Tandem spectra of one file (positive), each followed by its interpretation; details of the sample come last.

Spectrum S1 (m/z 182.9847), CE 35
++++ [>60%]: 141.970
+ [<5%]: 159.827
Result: Likely inorganic or metal-containing ion. Confidence 0.65. tR 874 s.

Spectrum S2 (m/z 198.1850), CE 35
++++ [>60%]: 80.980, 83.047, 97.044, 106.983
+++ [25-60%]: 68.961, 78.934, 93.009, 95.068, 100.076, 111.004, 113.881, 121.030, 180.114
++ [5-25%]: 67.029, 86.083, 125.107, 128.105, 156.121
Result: Ion formula probably C12H24NO+. Much of the strong signal is not assigned to this ion. tR 879 s.

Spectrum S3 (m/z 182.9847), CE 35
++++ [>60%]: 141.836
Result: Likely inorganic or metal-containing ion. Confidence 0.65. tR 882 s.

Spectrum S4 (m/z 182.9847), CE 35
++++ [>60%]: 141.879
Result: Likely inorganic or metal-containing ion. Confidence 0.65. tR 903 s.

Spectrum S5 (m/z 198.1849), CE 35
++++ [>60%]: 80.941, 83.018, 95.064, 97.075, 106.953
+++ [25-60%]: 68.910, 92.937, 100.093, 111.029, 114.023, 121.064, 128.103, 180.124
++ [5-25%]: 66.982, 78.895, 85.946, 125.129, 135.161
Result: No annotation. tR 907 s.

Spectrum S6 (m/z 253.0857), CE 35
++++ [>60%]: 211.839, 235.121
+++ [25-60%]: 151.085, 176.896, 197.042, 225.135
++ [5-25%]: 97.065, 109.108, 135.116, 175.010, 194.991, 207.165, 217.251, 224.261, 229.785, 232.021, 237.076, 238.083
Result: Small ions: 97.065 C6H9O+. tR 913 s.

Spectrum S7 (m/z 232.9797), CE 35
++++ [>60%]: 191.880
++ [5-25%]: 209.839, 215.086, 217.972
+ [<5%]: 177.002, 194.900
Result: Likely inorganic or metal-containing ion. Confidence 0.80. tR 923 s.

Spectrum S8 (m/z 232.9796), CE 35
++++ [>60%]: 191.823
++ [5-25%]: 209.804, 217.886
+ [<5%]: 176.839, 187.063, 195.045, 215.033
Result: Likely inorganic or metal-containing ion. Confidence 0.80. tR 930 s.

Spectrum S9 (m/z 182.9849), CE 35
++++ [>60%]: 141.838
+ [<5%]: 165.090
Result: Likely inorganic or metal-containing ion. Confidence 0.65. tR 932 s.

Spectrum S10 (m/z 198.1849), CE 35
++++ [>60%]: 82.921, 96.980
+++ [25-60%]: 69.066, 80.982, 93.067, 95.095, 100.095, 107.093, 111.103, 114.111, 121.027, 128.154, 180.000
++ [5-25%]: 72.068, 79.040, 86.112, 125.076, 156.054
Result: Ion formula probably C12H24NO+. Much of the strong signal is not assigned to this ion. tR 934 s.

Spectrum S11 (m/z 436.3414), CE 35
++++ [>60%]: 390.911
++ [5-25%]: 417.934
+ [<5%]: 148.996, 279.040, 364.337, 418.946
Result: Ion formula probably C26H46NO4+. Much of the strong signal is not assigned to this ion. tR 946 s.

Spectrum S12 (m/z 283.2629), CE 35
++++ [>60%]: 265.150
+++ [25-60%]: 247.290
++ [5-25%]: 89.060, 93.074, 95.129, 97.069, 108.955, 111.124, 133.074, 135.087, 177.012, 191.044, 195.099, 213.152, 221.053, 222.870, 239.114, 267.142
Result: Ion formula probably C18H35O2+. Much of the strong signal is not assigned to this ion. The spectrum may be mixed. tR 952 s.

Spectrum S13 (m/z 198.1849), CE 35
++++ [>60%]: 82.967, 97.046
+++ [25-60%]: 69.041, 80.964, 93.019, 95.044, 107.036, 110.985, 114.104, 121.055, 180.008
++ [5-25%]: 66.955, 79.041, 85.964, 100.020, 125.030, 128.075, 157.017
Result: Ion formula probably C12H24NO+. Much of the strong signal is not assigned to this ion. tR 958 s.

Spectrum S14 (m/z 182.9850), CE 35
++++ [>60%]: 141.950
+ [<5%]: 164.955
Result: Likely inorganic or metal-containing ion. Confidence 0.65. tR 959 s.

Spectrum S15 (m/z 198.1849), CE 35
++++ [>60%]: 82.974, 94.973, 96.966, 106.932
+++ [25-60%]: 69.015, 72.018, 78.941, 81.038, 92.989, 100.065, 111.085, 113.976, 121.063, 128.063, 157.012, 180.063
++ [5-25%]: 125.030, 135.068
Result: Ion formula probably C12H24NO+. Much of the strong signal is not assigned to this ion. tR 960 s.

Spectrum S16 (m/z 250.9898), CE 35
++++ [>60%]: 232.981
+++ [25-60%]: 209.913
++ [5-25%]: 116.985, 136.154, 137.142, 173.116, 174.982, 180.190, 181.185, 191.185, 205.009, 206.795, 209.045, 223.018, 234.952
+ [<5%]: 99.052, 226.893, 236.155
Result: Precursor loses H2O to 232.981. Candidate ion formulas, none certain: C7H4N2NaO7+ (16% of fragment height). tR 969 s.

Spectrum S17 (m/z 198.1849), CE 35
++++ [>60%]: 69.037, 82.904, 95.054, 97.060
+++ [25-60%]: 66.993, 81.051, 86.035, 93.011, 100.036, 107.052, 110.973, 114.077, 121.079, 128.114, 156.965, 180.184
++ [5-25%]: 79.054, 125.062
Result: Ion formula probably C12H24NO+. Much of the strong signal is not assigned to this ion. tR 982 s.

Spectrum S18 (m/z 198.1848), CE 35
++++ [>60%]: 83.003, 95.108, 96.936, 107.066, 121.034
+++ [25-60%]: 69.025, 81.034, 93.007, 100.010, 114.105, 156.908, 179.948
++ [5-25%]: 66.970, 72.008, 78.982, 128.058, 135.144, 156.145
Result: Unassigned. tR 987 s.

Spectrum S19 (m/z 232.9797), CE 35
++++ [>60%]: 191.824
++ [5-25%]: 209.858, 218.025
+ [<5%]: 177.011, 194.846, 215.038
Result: Likely inorganic or metal-containing ion. Confidence 0.80. tR 987 s.

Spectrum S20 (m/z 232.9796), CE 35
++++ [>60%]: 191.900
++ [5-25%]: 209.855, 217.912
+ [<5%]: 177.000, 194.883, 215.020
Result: Likely inorganic or metal-containing ion. Confidence 0.80. tR 989 s.

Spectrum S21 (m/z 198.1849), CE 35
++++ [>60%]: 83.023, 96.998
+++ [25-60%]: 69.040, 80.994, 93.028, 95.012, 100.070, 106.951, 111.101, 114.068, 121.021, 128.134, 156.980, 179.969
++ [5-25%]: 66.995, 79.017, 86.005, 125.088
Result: No annotation. tR 1009 s.

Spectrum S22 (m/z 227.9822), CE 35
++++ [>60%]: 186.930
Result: Likely inorganic or metal-containing ion. Confidence 0.65. The spectrum may be mixed. tR 1009 s.

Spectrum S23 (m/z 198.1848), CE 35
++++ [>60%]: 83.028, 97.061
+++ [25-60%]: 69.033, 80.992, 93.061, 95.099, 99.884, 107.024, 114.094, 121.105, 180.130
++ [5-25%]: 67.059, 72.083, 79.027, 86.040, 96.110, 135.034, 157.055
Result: Ion formula probably C12H24NO+. Much of the strong signal is not assigned to this ion. tR 1011 s.

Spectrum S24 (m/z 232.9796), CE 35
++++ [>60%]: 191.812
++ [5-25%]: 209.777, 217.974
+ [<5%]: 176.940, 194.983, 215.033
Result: Likely inorganic or metal-containing ion. Confidence 0.80. tR 1011 s.

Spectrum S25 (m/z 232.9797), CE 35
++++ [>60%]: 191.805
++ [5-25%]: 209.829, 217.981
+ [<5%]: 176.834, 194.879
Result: Likely inorganic or metal-containing ion. Confidence 0.65. tR 1016 s.

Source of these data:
Mass spectrometer: LTQ-FT (Thermo Fisher Scientific)
Sample: a blank or control run
Project: LC-MS analysis of parsley
Repository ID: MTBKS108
